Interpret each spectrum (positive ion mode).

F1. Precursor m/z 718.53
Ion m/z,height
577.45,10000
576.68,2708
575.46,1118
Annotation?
Tentative composition C39H77NO8P+. A better scan would help confirm this. RT = 46.6 min Energy setting: 35.

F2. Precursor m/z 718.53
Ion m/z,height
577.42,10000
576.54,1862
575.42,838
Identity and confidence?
Tentative composition C39H77NO8P+. A better scan would help confirm this. RT = 46.7 min Energy setting: 35.

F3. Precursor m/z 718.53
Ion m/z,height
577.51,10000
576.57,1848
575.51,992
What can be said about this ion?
C39H77NO8P+; most likely C39H76NO8P as [M+H]+. No structure assigned. RT = 46.8 min Energy setting: 35.

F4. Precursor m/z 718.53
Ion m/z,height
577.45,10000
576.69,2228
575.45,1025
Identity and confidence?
Tentative composition C39H77NO8P+. A better scan would help confirm this. RT = 46.9 min Energy setting: 35.

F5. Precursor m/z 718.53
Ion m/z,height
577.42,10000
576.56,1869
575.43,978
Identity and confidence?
Tentatively 1-palmitoyl-2-linoleoyl-glycero-3-phosphoethanol, CCCCCC=CCC=CCCCCCCCC(=O)OC(COC(=O)CCCCCCCCCCCCCCC)COP(=O)(O)OCC or a related isomer (C39H73O8P, [M+NH4]+). A better scan would help confirm this. RT = 46.9 min Energy setting: 35.
Chance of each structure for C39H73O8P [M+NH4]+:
  1-palmitoyl-2-linoleoyl-glycero-3-phosphoethanol, CCCCCC=CCC=CCCCCCCCC(=O)OC(COC(=O)CCCCCCCCCCCCCCC)COP(=O)(O)OCC 17%
  not listed 83%

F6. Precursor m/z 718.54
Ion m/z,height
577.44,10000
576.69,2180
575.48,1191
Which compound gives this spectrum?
Tentative composition C39H77NO8P+. A better scan would help confirm this. RT = 47.0 min Energy setting: 35.

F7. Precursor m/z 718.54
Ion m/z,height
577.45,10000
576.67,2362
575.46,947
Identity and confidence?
Tentative composition C39H77NO8P+. A better scan would help confirm this. RT = 47.0 min Energy setting: 35.

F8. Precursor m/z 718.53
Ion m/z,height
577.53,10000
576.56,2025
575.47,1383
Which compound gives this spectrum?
Tentative composition C39H77NO8P+. A better scan would help confirm this. RT = 47.1 min Energy setting: 35.

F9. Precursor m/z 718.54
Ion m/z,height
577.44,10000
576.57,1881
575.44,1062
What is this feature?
Tentative composition C39H77NO8P+. A better scan would help confirm this. RT = 47.1 min Energy setting: 35.

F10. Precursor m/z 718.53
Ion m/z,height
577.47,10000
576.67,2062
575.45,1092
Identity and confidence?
Tentatively 1-palmitoyl-2-linoleoyl-glycero-3-phosphoethanol, CCCCCC=CCC=CCCCCCCCC(=O)OC(COC(=O)CCCCCCCCCCCCCCC)COP(=O)(O)OCC or a related isomer (C39H73O8P, [M+NH4]+). A better scan would help confirm this. RT = 47.1 min Energy setting: 35.
Chance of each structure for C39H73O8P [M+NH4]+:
  1-palmitoyl-2-linoleoyl-glycero-3-phosphoethanol, CCCCCC=CCC=CCCCCCCCC(=O)OC(COC(=O)CCCCCCCCCCCCCCC)COP(=O)(O)OCC 17%
  not listed 83%

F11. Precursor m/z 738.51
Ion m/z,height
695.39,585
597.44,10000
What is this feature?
Tentative composition C41H73NO8P+. A better scan would help confirm this. RT = 48.7 min Energy setting: 35.

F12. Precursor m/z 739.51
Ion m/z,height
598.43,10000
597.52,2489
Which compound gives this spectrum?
Tentative composition C41H73NO8P+. What was isolated is the M+1 isotope of that ion. RT = 49.6 min Energy setting: 35.

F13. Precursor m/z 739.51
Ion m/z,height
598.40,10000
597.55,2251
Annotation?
Tentative composition C41H73NO8P+. What was isolated is the M+1 isotope of that ion. RT = 49.7 min Energy setting: 35.

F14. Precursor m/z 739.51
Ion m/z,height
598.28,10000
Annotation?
Tentative composition C41H73NO8P+. What was isolated is the M+1 isotope of that ion. RT = 49.7 min Energy setting: 35.

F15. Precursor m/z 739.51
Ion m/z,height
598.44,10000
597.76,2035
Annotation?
Tentative composition C41H73NO8P+. What was isolated is the M+1 isotope of that ion. RT = 49.8 min Energy setting: 35.

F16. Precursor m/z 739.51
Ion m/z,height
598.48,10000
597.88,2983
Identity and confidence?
Tentative composition C41H73NO8P+. What was isolated is the M+1 isotope of that ion. RT = 49.9 min Energy setting: 35.

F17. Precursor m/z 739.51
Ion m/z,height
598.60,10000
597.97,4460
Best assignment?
Tentative composition C41H73NO8P+. What was isolated is the M+1 isotope of that ion. RT = 50.0 min Energy setting: 35.

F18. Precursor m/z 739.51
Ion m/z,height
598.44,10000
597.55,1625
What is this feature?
Tentative composition C41H73NO8P+. What was isolated is the M+1 isotope of that ion. RT = 50.1 min Energy setting: 35.

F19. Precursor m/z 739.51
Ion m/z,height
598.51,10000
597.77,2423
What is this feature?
Tentative composition C41H73NO8P+. What was isolated is the M+1 isotope of that ion. RT = 50.1 min Energy setting: 35.

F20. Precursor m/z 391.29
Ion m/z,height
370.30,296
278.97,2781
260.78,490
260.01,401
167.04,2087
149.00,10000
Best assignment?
Likely siloxane background ion. A better scan would help confirm this. RT = 50.2 min Energy setting: 35.

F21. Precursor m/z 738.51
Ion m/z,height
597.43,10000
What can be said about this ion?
Tentative composition C41H73NO8P+. A better scan would help confirm this. RT = 50.2 min Energy setting: 35.

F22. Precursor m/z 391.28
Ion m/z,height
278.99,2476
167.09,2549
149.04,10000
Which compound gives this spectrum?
Likely siloxane background ion. A better scan would help confirm this. RT = 50.3 min Energy setting: 35.

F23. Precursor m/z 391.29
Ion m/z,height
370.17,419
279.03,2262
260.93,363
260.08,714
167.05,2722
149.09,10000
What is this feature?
Likely siloxane background ion. A better scan would help confirm this. RT = 50.3 min Energy setting: 35.

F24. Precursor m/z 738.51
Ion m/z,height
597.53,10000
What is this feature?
Tentative composition C41H73NO8P+. A better scan would help confirm this. RT = 50.4 min Energy setting: 35.

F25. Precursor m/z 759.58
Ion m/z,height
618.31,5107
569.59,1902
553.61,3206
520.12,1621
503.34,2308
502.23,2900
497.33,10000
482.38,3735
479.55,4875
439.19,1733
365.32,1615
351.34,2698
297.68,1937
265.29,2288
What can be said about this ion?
Tentative composition C42H81NO8P+. What was isolated is the M+1 isotope of that ion. RT = 51.4 min Energy setting: 35.

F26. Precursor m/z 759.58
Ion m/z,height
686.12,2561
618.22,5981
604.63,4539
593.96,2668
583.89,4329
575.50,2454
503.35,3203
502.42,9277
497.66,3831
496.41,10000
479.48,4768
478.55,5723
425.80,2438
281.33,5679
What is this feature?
Tentative composition C42H81NO8P+. What was isolated is the M+1 isotope of that ion. RT = 51.4 min Energy setting: 35.

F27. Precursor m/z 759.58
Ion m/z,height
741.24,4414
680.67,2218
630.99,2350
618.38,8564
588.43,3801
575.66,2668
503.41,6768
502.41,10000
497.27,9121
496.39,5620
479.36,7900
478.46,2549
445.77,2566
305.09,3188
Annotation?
Tentative composition C42H81NO8P+. What was isolated is the M+1 isotope of that ion. RT = 51.4 min Energy setting: 35.

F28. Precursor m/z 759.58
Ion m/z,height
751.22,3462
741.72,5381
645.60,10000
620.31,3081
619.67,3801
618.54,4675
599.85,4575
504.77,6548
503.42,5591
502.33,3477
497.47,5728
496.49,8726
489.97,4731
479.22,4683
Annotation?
Tentative composition C42H81NO8P+. What was isolated is the M+1 isotope of that ion. RT = 51.5 min Energy setting: 35.

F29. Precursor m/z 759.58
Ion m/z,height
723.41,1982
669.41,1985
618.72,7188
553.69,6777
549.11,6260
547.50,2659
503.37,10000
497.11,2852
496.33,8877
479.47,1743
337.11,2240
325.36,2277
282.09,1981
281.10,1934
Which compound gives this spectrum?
Tentative composition C42H81NO8P+. What was isolated is the M+1 isotope of that ion. RT = 51.5 min Energy setting: 35.

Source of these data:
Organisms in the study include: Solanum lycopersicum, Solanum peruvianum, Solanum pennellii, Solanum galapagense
Mass spectrometer: LTQ-FT (Thermo Fisher Scientific)
This injection: organism: Solanum pimpinellifolium; tissue: fruit; cultivar: LA1589
Dataset: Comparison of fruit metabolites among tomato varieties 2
